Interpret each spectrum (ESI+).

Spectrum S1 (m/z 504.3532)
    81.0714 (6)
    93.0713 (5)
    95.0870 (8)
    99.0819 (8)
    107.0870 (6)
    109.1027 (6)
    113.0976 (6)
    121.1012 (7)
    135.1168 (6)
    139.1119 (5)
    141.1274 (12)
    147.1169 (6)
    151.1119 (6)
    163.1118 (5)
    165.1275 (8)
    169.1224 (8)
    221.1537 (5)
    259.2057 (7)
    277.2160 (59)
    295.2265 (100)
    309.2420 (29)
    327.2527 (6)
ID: Ion C26H50NO8+, likely [M+NH4]+ of C26H46O8; structure open. Retention 10.5 min.
Fragment ions: 121.1012 C9H13+; 135.1168 C10H15+; 139.1119 C9H15O+; 141.1274 C9H17O+; 147.1169 C11H15+; 151.1119 C10H15O+; 163.1118 C11H15O+; 165.1275 C11H17O+; 169.1224 C10H17O2+; 221.1537 C14H21O2+; 259.2057 C18H27O+; 277.2160 C18H29O2+; 295.2265 C18H31O3+; 309.2420 C19H33O3+; 327.2527 C19H35O4+

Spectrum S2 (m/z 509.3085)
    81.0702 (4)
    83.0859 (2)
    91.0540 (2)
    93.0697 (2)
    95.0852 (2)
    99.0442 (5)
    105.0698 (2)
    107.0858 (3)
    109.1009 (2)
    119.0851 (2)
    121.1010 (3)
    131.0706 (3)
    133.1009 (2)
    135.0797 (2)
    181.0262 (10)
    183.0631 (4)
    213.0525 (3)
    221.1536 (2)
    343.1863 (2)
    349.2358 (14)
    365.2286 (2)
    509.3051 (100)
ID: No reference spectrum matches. Formula candidates: C26H46NaO8+ 0.21. Fragments with one fitting formula: 133.1009 C10H13+, 131.0706 C6H11O3+, 121.1010 C9H13+, 109.1009 C8H13+, 107.0858 C8H11+, 105.0698 C8H9+, 99.0442 C5H7O2+, 95.0852 C7H11+, 93.0697 C7H9+, 91.0540 C7H7+, 83.0859 C6H11+, 81.0702 C6H9+. Retention 10.5 min.

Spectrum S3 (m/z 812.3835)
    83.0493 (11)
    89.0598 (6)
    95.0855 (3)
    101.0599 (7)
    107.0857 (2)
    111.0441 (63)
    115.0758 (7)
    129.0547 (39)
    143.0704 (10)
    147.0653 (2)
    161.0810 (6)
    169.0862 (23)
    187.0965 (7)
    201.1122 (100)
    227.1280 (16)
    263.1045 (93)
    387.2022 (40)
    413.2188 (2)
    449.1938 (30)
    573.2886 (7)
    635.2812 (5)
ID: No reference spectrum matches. Formula: undetermined. Fragments with one fitting formula: 169.0862 C9H13O3+, 161.0810 C7H13O4+, 143.0704 C7H11O3+, 129.0547 C6H9O3+, 115.0758 C6H11O2+, 111.0441 C6H7O2+, 101.0599 C5H9O2+, 89.0598 C4H9O2+, 83.0493 C5H7O+. Retention 10.6 min.

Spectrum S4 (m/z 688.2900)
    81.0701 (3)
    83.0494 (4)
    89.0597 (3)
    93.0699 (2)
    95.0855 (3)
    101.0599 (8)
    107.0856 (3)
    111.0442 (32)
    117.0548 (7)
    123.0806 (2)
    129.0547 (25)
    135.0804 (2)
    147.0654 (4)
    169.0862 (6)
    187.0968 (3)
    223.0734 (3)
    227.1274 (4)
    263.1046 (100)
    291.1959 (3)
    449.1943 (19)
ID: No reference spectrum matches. Formula candidates: C28H47N3NaO15+ 0.08. Fragments with one fitting formula: 169.0862 C9H13O3+, 129.0547 C6H9O3+, 117.0548 C5H9O3+, 111.0442 C6H7O2+, 101.0599 C5H9O2+. Retention 10.6 min.

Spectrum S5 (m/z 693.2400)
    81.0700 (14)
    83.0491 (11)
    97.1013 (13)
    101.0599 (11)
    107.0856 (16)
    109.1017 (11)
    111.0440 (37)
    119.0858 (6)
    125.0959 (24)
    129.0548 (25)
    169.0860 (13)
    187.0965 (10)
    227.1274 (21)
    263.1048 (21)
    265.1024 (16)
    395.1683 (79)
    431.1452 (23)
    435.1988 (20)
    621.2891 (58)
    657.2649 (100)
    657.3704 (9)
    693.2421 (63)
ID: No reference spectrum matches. Formula: undetermined. Losses from the precursor: HCl to 657.2649. Fragments with one fitting formula: 129.0548 C6H9O3+, 125.0959 C8H13O+, 119.0858 C9H11+, 111.0440 C6H7O2+, 109.1017 C8H13+, 107.0856 C8H11+, 101.0599 C5H9O2+, 97.1013 C7H13+, 83.0491 C5H7O+, 81.0700 C6H9+. Retention 10.6 min.

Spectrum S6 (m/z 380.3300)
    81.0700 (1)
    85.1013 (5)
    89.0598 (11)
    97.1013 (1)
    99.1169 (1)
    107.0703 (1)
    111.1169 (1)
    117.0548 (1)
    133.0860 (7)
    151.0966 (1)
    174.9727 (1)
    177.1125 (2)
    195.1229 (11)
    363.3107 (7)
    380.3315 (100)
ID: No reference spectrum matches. Formula: undetermined. Fragments with one fitting formula: 151.0966 C6H15O4+, 133.0860 C6H13O3+, 107.0703 C4H11O3+, 99.1169 C7H15+, 89.0598 C4H9O2+, 85.1013 C6H13+, 81.0700 C6H9+. Commonly read as 133.0860 (polyethylene glycol unit), 89.0598 (polyethylene glycol unit), though other structures fit. Retention 10.6 min.

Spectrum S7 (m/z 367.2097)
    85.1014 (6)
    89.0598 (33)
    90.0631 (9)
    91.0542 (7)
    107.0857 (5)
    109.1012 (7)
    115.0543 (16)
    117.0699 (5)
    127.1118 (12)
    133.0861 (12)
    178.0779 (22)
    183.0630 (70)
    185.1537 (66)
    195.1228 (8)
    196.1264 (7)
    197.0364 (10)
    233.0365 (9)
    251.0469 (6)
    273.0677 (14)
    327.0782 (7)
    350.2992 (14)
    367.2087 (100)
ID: Ion C18H32NaO6+, likely [M+Na]+ of C18H32O6; structure open. Retention 10.6 min.
Fragment ions: 85.1014 C6H13+; 89.0598 C4H9O2+; 91.0542 C7H7+; 107.0857 C8H11+; 109.1012 C8H13+; 115.0543 C9H7+; 117.0699 C9H9+; 127.1118 C8H15O+; 133.0861 C6H13O3+; 183.0630 C7H12NaO4+; 185.1537 C11H21O2+; 195.1228 C8H19O5+; 367.2087 C18H32NaO6+ (precursor)

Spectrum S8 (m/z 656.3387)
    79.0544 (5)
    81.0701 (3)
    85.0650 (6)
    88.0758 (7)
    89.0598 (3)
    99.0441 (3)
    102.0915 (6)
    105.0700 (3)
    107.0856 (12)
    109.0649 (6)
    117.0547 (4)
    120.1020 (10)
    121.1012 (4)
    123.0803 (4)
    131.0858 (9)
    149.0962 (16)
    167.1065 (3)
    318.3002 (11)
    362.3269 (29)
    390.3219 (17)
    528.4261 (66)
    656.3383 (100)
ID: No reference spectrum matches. Formula: undetermined. Fragments with one fitting formula: 149.0962 C10H13O+, 131.0858 C10H11+, 123.0803 C8H11O+, 121.1012 C9H13+, 120.1020 C5H14NO2+, 117.0547 C5H9O3+, 109.0649 C7H9O+, 107.0856 C8H11+, 102.0915 C5H12NO+, 88.0758 C4H10NO+, 85.0650 C5H9O+, 79.0544 C6H7+. Retention 10.7 min.

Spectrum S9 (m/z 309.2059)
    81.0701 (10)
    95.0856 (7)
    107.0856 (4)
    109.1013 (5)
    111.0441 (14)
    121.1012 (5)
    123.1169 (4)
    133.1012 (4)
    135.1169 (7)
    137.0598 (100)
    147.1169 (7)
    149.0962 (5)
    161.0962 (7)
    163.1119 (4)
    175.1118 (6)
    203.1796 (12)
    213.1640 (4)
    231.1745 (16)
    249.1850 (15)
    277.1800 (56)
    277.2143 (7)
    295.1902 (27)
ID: Ion C18H29O4+, likely [M+H]+ of C18H28O4; structure open. Retention 10.7 min.
Fragment ions: 81.0701 C6H9+; 95.0856 C7H11+; 107.0856 C8H11+; 109.1013 C8H13+; 111.0441 C6H7O2+; 121.1012 C9H13+; 123.1169 C9H15+; 133.1012 C10H13+; 135.1169 C10H15+; 137.0598 C8H9O2+; 147.1169 C11H15+; 149.0962 C10H13O+; 161.0962 C11H13O+; 175.1118 C12H15O+; 203.1796 C15H23+; 213.1640 C16H21+ (C2H8O4 lost); 231.1745 C16H23O+ (C2H6O3 lost); 249.1850 C16H25O2+ (C2H4O2 lost); 277.1800 C17H25O3+ (CH4O lost); 295.1902 C17H27O4+ (CH2 lost)

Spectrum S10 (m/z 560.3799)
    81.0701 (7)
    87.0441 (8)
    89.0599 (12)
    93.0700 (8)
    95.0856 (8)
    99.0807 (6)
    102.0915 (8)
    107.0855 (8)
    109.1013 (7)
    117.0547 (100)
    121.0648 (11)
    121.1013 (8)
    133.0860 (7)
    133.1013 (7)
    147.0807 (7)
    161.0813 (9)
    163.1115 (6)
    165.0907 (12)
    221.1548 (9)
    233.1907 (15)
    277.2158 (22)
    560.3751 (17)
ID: Ion C29H54NO9+, likely [M+NH4]+ of C29H50O9; structure open. Retention 10.7 min.
Fragment ions: 81.0701 C6H9+; 87.0441 C4H7O2+; 89.0599 C4H9O2+; 93.0700 C7H9+; 95.0856 C7H11+; 99.0807 C6H11O+; 107.0855 C8H11+; 109.1013 C8H13+; 117.0547 C5H9O3+; 121.0648 C8H9O+; 121.1013 C9H13+; 133.0860 C6H13O3+; 133.1013 C10H13+; 147.0807 C10H11O+; 161.0813 C7H13O4+; 163.1115 C11H15O+; 165.0907 C10H13O2+; 221.1548 C14H21O2+; 233.1907 C16H25O+; 277.2158 C18H29O2+; 560.3751 C29H54NO9+ (precursor)
Chance of each structure for C29H50O9 [M+NH4]+: CCCCCCCCc1ccc(OCCOCCOCCOCCOCCOCCOCC(=O)OC)cc1, p=0.07; CCCCCCCCc1ccc(OCCOCCOCCOCCOCCOCCOCCC(=O)O)cc1, p=0.04; something else, p=0.89

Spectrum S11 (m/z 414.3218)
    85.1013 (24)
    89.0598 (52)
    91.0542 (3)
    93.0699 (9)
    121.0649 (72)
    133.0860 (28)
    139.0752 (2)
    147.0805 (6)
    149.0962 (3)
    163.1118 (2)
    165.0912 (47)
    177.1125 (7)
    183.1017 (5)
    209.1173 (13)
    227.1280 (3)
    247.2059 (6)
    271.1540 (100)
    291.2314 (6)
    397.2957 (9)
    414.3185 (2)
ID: Ion C23H44NO5+, likely [M+NH4]+ of C23H40O5; structure open. Retention 10.7 min.
Fragment ions: 85.1013 C6H13+; 93.0699 C7H9+; 121.0649 C8H9O+; 147.0805 C10H11O+; 165.0912 C10H13O2+; 183.1017 C10H15O3+; 209.1173 C12H17O3+; 271.1540 C14H23O5+; 397.2957 C23H41O5+ (NH3 lost); 414.3185 C23H44NO5+ (precursor)
Chance of each structure for C23H40O5 [M+NH4]+: CCCCCCC(C)(C)c1ccc(OCCOCCOCCOCCO)cc1, p=0.30; something else, p=0.70

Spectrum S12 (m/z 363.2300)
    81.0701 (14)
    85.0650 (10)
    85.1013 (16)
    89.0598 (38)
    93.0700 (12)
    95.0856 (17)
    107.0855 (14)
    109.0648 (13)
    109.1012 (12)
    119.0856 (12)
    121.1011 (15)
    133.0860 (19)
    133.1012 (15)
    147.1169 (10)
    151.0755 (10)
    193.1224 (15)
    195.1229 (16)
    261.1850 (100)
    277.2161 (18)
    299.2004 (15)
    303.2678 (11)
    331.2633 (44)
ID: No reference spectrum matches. Formula: undetermined. Fragments with one fitting formula: 151.0755 C9H11O2+, 147.1169 C11H15+, 133.1012 C10H13+, 133.0860 C6H13O3+, 121.1011 C9H13+, 119.0856 C9H11+, 109.1012 C8H13+, 109.0648 C7H9O+, 107.0855 C8H11+, 95.0856 C7H11+, 93.0700 C7H9+, 89.0598 C4H9O2+, 85.1013 C6H13+, 85.0650 C5H9O+, 81.0701 C6H9+. Commonly read as 133.0860 (polyethylene glycol unit), 89.0598 (polyethylene glycol unit), though other structures fit. Retention 10.7 min.

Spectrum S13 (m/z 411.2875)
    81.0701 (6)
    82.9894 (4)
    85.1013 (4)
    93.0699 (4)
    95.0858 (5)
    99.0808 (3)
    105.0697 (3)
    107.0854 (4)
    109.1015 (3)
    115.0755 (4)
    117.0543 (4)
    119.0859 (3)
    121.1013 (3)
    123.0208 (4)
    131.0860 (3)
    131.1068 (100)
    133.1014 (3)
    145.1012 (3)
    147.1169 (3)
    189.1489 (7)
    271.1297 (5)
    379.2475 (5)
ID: Ion formula probably C25H40NaO3+. Another ion of the same compound would help confirm this. Retention 10.8 min.
Fragment ions: 81.0701 C6H9+; 95.0858 C7H11+; 107.0854 C8H11+; 117.0543 C5H9O3+; 131.1068 C7H15O2+; 189.1489 C10H21O3+

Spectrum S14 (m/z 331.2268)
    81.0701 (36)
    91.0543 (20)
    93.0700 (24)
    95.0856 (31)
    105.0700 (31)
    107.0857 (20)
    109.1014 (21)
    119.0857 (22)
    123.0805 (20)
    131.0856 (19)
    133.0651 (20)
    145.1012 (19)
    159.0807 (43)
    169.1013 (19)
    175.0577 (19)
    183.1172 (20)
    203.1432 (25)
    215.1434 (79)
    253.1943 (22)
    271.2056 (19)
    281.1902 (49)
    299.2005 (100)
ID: Tentatively CCCCCC=CC=C1C=CC(=O)C1CC=CCCCC(=O)OC or a related isomer (C21H30O3, [M+H]+). Retention 10.8 min.
Fragment ions: 81.0701 C6H9+; 91.0543 C7H7+; 93.0700 C7H9+; 95.0856 C7H11+; 105.0700 C8H9+; 107.0857 C8H11+; 109.1014 C8H13+; 119.0857 C9H11+; 123.0805 C8H11O+; 131.0856 C10H11+; 133.0651 C9H9O+; 145.1012 C11H13+; 159.0807 C11H11O+; 169.1013 C13H13+; 183.1172 C14H15+; 203.1432 C14H19O+; 215.1434 C15H19O+; 271.2056 C19H27O+ (C2H4O2 lost); 281.1902 C20H25O+ (CH6O2 lost); 299.2005 C20H27O2+ (CH4O lost)
Chance of each structure for C21H30O3 [M+H]+: CCCCCC=CC=C1C=CC(=O)C1CC=CCCCC(=O)OC, p=0.13; something else, p=0.87

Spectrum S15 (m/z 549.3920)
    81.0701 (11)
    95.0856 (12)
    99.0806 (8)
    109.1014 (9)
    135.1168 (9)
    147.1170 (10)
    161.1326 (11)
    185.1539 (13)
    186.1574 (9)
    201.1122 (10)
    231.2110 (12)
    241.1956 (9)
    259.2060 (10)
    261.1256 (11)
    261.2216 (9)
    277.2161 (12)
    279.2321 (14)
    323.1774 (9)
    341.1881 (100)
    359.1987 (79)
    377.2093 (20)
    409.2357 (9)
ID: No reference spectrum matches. Formula: undetermined. Fragments with one fitting formula: 161.1326 C12H17+, 147.1170 C11H15+, 135.1168 C10H15+, 109.1014 C8H13+, 99.0806 C6H11O+, 95.0856 C7H11+, 81.0701 C6H9+. Retention 10.8 min.

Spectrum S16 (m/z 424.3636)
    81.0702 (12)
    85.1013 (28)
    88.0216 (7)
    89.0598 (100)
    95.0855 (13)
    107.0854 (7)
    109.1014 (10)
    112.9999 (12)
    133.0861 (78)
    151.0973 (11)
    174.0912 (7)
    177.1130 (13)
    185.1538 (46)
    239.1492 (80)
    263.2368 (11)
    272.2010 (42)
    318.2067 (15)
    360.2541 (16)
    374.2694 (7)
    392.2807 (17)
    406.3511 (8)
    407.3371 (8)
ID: [M+NH4]+ of C22H46O6; probably Laureth-5, CCCCCCCCCCCCOCCOCCOCCOCCOCCO or a near isomer. Class: Organooxygen compounds. Retention 10.8 min.
Fragment ions: 81.0702 C6H9+; 85.1013 C6H13+; 95.0855 C7H11+; 107.0854 C8H11+; 109.1014 C8H13+; 151.0973 C6H15O4+; 185.1538 C11H21O2+; 239.1492 C10H23O6+; 407.3371 C22H47O6+ (NH3 lost)
Chance of each structure for C22H46O6 [M+NH4]+: Laureth-5, CCCCCCCCCCCCOCCOCCOCCOCCOCCO, p=0.75; CCCCCCCC(C)CCCOCCOCCOCCOCCOCCO, p=0.05; CCCCCCC(C)CCCCOCCOCCOCCOCCOCCO, p=0.04; something else, p=0.16

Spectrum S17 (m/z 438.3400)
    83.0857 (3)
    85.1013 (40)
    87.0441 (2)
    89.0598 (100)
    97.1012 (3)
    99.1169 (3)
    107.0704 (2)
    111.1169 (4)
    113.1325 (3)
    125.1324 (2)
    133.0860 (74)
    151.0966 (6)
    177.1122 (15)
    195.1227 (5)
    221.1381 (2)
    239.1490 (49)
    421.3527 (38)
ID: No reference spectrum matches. Formula: undetermined. Fragments with one fitting formula: 151.0966 C6H15O4+, 133.0860 C6H13O3+, 89.0598 C4H9O2+, 85.1013 C6H13+. Commonly read as 133.0860 (polyethylene glycol unit), 89.0598 (polyethylene glycol unit), though other structures fit. Retention 10.8 min.

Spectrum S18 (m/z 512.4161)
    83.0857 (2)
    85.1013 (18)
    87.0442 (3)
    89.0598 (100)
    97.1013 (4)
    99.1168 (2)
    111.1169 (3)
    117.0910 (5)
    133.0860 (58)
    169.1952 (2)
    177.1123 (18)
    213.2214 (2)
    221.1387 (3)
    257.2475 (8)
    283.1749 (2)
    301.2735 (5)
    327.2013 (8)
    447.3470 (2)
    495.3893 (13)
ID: [M+NH4]+ of C26H54O8; probably Dodecylheptaglycol, CCCCCCCCCCCCOCCOCCOCCOCCOCCOCCOCCO or a near isomer. Class: Organooxygen compounds. Retention 10.9 min.
Fragment ions: 85.1013 C6H13+; 89.0598 C4H9O2+; 97.1013 C7H13+; 117.0910 C6H13O2+; 133.0860 C6H13O3+; 177.1123 C8H17O4+; 257.2475 C16H33O2+; 327.2013 C14H31O8+; 495.3893 C26H55O8+ (NH3 lost)
Chance of each structure for C26H54O8 [M+NH4]+: Dodecylheptaglycol, CCCCCCCCCCCCOCCOCCOCCOCCOCCOCCOCCO, p=0.70; something else, p=0.30

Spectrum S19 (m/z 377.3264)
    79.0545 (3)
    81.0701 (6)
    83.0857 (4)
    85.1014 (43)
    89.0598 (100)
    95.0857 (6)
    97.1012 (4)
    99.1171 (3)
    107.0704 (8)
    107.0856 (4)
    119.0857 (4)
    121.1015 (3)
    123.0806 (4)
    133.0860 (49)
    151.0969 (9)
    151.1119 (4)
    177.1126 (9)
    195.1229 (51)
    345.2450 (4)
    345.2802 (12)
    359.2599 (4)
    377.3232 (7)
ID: Tentatively 2-[2-[2-(2-tridecoxyethoxy)ethoxy]ethoxy]ethanol, CCCCCCCCCCCCCOCCOCCOCCOCCO or a related isomer (C21H44O5, [M+H]+). Class: Organooxygen compounds. Retention 10.9 min.
Fragment ions: 81.0701 C6H9+; 85.1014 C6H13+; 95.0857 C7H11+; 107.0704 C4H11O3+; 107.0856 C8H11+; 119.0857 C9H11+; 151.0969 C6H15O4+; 195.1229 C8H19O5+; 377.3232 C21H45O5+ (precursor)
Chance of each structure for C21H44O5 [M+H]+: 2-[2-[2-(2-tridecoxyethoxy)ethoxy]ethoxy]ethanol, CCCCCCCCCCCCCOCCOCCOCCOCCO, p=0.61; something else, p=0.39

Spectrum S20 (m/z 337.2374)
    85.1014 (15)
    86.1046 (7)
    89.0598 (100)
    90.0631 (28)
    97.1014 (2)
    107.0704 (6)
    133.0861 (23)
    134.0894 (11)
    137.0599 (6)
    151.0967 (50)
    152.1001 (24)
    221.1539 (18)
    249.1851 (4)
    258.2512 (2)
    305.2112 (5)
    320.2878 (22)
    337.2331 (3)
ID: Ion C20H33O4+, likely [M+H]+ of C20H32O4; structure open. Retention 10.9 min.
Fragment ions: 85.1014 C6H13+; 107.0704 C4H11O3+; 137.0599 C8H9O2+; 151.0967 C6H15O4+; 221.1539 C14H21O2+; 305.2112 C19H29O3+ (CH4O lost)

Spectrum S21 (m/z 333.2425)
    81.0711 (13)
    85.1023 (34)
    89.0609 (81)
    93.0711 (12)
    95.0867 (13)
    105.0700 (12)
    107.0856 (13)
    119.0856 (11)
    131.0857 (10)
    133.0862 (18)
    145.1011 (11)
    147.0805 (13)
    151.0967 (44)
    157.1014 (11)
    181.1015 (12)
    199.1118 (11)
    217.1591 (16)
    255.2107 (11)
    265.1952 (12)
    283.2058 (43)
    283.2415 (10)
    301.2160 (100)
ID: Ion formula probably C21H33O3+. Retention 10.9 min.
Fragment ions: 105.0700 C8H9+; 107.0856 C8H11+; 119.0856 C9H11+; 131.0857 C10H11+; 145.1011 C11H13+; 147.0805 C10H11O+; 157.1014 C12H13+; 181.1015 C14H13+; 217.1591 C15H21O+; 255.2107 C19H27+ (C2H6O3 lost); 265.1952 C20H25+ (CH8O3 lost); 283.2058 C20H27O+ (CH6O2 lost); 301.2160 C20H29O2+ (CH4O lost)

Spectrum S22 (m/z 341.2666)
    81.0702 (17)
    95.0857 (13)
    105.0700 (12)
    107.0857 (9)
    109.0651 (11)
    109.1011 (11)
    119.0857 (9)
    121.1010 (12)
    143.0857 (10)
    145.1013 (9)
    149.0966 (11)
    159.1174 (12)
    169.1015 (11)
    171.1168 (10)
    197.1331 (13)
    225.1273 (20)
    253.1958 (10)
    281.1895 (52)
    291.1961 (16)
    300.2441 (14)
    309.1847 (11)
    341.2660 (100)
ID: Ion formula C18H38NaO4+; adduct and structure open. Another ion of the same compound would help confirm this. Retention 10.9 min.

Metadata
Source given for the study: environmental samples
Acquired on: Q Exactive
Preparation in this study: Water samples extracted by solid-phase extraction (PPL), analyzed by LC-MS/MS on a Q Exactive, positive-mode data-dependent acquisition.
Setting: coral reef, Moorea
Extract: solid-phase extraction (PPL)
Material: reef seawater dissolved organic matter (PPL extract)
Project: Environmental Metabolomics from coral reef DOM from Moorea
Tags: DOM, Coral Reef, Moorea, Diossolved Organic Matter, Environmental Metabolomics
